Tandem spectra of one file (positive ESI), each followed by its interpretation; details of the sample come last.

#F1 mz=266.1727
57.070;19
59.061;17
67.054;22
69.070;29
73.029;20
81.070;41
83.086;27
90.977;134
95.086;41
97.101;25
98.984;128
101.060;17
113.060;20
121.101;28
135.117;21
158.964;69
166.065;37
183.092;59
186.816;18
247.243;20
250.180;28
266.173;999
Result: Composition C13H25NNaO3+; not identified further. This ion alone may not settle the call. It comes off at 7.1 min.

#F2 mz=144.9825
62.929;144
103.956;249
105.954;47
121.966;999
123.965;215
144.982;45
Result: Likely inorganic or metal-containing ion. It comes off at 7.2 min.

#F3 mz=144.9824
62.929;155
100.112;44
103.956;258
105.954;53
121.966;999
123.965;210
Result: Likely inorganic or metal-containing ion. It comes off at 7.0 min.

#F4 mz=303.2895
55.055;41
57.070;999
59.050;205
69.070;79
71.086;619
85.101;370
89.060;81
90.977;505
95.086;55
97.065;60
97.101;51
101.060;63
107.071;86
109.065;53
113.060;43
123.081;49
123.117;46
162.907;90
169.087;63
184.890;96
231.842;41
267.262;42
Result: Peaks explained: 85.101 C6H13+, 71.086 C5H11+, 59.050 C3H7O+, 57.070 C4H9+. [M+H]+ of C18H38O3; a weak lead is 1-(1-dodecoxypropan-2-yloxy)propan-2-ol, CCCCCCCCCCCCOCC(C)OCC(C)O or something close to it. Likely class: Organooxygen compounds. It comes off at 6.9 min.
Possible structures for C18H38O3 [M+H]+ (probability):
- 51% 1-(1-dodecoxypropan-2-yloxy)propan-2-ol, CCCCCCCCCCCCOCC(C)OCC(C)O
- 8% 2-(2-dodecoxypropoxy)propan-1-ol, CCCCCCCCCCCCOC(C)COC(C)CO
- 3% 2-(2-tetradecoxyethoxy)ethanol, CCCCCCCCCCCCCCOCCOCCO
- 38% not listed

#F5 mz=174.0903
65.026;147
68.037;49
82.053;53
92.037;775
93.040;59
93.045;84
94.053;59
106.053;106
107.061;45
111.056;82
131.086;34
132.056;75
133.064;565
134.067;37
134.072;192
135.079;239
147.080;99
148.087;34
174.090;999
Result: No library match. No formula scored well. Neutral losses: HCN to 147.080. By mass alone: 134.072 C7H8N3+, 132.056 C7H6N3+, 107.061 C6H7N2+. It comes off at 7.2 min.

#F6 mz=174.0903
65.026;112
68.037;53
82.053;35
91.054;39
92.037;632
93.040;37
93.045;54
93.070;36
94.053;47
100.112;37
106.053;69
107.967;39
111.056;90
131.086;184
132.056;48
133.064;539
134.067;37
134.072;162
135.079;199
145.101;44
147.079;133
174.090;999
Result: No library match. No formula scored well. Neutral losses: HCN to 147.079, HNCO to 131.086. By mass alone: 134.072 C7H8N3+, 132.056 C7H6N3+, 131.086 C10H11+, 100.112 C6H14N+, 93.070 C7H9+, 91.054 C7H7+. It comes off at 7.0 min.

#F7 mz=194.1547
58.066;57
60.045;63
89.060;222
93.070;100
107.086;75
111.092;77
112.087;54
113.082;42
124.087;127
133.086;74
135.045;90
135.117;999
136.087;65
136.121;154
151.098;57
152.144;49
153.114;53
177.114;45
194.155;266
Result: Tentative composition C12H20NO+. This spectrum alone may not be enough to confirm it. It comes off at 7.2 min.

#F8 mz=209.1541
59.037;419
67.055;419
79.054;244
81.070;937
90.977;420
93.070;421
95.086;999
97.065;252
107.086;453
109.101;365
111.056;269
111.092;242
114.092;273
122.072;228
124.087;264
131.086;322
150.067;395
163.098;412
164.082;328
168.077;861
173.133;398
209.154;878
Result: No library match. No formula scored well. Neutral losses: 2 H2O to 173.133. By mass alone: 109.101 C8H13+, 107.086 C8H11+, 97.065 C6H9O+, 95.086 C7H11+, 93.070 C7H9+, 81.070 C6H9+, 79.054 C6H7+, 67.055 C5H7+. It comes off at 7.2 min.

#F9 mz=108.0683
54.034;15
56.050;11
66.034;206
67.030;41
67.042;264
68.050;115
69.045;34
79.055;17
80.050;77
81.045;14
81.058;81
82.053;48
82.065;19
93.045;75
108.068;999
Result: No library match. No formula scored well. Neutral losses: HCN to 81.058. By mass alone: 93.045 C5H5N2+, 80.050 C5H6N+, 79.055 C6H7+, 69.045 C3H5N2+, 68.050 C4H6N+, 67.030 C3H3N2+, 66.034 C4H4N+, 54.034 C3H4N+. It comes off at 7.0 min.

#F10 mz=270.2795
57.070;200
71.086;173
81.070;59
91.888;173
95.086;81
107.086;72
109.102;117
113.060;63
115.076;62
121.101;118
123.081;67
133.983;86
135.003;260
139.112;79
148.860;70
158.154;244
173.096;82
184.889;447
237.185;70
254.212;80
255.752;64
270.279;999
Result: Composition C17H36NO+; not identified further. A better scan would help confirm this. It comes off at 6.8 min.

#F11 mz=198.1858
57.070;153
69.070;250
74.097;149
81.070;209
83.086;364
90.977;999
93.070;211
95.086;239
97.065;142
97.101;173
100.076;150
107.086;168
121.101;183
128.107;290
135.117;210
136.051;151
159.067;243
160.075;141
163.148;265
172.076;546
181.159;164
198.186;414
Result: Fragments: 128.107 C7H14NO+, 83.086 C6H11+. C12H24NO+; most likely C12H23NO as [M+H]+. No structure assigned. It comes off at 7.1 min.

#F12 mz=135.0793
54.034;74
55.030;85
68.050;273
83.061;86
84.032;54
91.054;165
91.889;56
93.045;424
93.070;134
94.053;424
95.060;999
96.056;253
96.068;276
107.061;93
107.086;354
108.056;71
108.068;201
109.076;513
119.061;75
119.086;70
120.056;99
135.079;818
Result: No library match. No formula scored well. Neutral losses: HCN to 108.068, CO to 107.086, C2H2O to 93.070. By mass alone: 120.056 C6H6N3+, 107.086 C8H11+, 96.056 C4H6N3+, 95.060 C5H7N2+, 93.070 C7H9+, 93.045 C5H5N2+, 91.054 C7H7+, 68.050 C4H6N+. Often a marker: 91.054 (benzyl or tropylium); isomers are possible. It comes off at 7.1 min.

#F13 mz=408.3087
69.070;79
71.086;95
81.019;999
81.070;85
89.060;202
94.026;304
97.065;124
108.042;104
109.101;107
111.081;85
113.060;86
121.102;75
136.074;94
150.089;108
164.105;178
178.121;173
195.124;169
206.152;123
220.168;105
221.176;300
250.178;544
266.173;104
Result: Tentative composition C22H43NNaO4+. This ion alone may not settle the call. It comes off at 7.2 min.

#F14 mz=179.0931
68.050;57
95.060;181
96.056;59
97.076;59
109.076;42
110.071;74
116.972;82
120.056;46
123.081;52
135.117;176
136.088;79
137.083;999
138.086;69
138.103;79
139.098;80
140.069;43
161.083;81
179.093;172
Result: Fragment formulas: 161.083 C8H9N4+, 137.083 C6H9N4+, 95.060 C5H7N2+. Tentative composition C8H11N4O+. It comes off at 7.1 min.

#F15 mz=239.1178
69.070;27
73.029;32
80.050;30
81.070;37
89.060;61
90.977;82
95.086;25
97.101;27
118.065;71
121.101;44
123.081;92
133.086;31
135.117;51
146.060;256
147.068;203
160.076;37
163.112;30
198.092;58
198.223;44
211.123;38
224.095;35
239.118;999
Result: C15H15N2O+; most likely C15H14N2O as [M+H]+. No structure assigned. A better scan would help confirm this. It comes off at 7.1 min.
Possible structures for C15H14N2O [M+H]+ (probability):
- 9% 1-methyl-3-(pyridin-4-ylmethyl)-3H-indol-2-one, CN1C(=O)C(Cc2ccncc2)c2ccccc21
- 3% 1-methyl-3-(pyridin-3-ylmethyl)-3H-indol-2-one, CN1C(=O)C(Cc2cccnc2)c2ccccc21
- 88% not listed

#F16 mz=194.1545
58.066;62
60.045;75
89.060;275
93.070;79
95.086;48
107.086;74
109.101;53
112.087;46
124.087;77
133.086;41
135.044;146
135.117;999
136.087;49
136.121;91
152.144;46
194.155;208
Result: Tentative composition C12H20NO+. A better scan would help confirm this. It comes off at 7.0 min.

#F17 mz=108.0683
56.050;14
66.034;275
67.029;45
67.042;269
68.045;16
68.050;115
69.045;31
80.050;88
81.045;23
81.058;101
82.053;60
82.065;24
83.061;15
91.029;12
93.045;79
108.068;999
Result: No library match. No formula scored well. Neutral losses: HCN to 81.058. By mass alone: 93.045 C5H5N2+, 81.045 C4H5N2+, 80.050 C5H6N+, 69.045 C3H5N2+, 68.050 C4H6N+, 67.029 C3H3N2+, 66.034 C4H4N+. It comes off at 7.2 min.

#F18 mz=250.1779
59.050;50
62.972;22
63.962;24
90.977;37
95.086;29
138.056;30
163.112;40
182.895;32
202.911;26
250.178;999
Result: Composition C13H25NNaO2+; not identified further. This ion alone may not settle the call. It comes off at 7.1 min.

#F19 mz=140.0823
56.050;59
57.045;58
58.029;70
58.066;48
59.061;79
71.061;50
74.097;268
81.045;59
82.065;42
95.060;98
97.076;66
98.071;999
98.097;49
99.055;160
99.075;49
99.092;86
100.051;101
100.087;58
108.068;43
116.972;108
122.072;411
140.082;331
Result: Main product ions: 122.072 C6H8N3+, 100.051 C3H6N3O+, 99.055 C4H7N2O+, 98.071 C4H8N3+. C6H10N3O+; most likely C6H9N3O as [M+H]+. No structure assigned. It comes off at 7.2 min.

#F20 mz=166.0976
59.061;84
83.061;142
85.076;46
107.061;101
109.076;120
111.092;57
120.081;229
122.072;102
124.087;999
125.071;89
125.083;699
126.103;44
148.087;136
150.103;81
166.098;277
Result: Peaks explained: 148.087 C8H10N3+, 124.087 C6H10N3+, 83.061 C4H7N2+. C8H12N3O+; most likely C8H11N3O as [M+H]+. No structure assigned. It comes off at 7.0 min.
Possible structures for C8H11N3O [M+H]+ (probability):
- 9% N-(2,5-dimethylpyrimidin-4-yl)acetamide, CC(=O)Nc1nc(C)ncc1C (in silico)
- 4% CC(=O)Nc1cnc(C)nc1C (in silico)
- 4% CC(=O)Nc1nc(C)cnc1C (in silico)
- 83% not listed

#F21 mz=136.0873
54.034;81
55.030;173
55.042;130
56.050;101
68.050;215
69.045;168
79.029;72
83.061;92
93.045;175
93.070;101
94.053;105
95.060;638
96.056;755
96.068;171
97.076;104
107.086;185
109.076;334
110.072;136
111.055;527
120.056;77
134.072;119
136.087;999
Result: Main product ions: 109.076 C6H9N2+, 96.056 C4H6N3+, 95.060 C5H7N2+, 68.050 C4H6N+. Tentative composition C7H10N3+. It comes off at 7.0 min.

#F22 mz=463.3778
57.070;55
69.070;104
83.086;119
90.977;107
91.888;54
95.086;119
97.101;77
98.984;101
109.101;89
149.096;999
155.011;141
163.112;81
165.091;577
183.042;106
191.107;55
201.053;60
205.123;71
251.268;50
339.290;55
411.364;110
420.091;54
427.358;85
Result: [M+H]+ of C29H50O4; a weak lead is Cc1c(C)c2c(c(C)c1O)CCC(C)(CCCC(C)CCCC(C)(O)CCCC(C)(C)O)O2 or something close to it. Likely class: Prenol lipids. A better scan would help confirm this. It comes off at 7.0 min.
Possible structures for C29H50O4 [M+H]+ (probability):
- 31% Cc1c(C)c2c(c(C)c1O)CCC(C)(CCCC(C)CCCC(C)(O)CCCC(C)(C)O)O2
- 5% Cc1c(C)c2c(c(C)c1O)CCC(C)(CCCC(C)CC(O)CC(C)CCCC(C)(C)O)O2
- 64% not listed

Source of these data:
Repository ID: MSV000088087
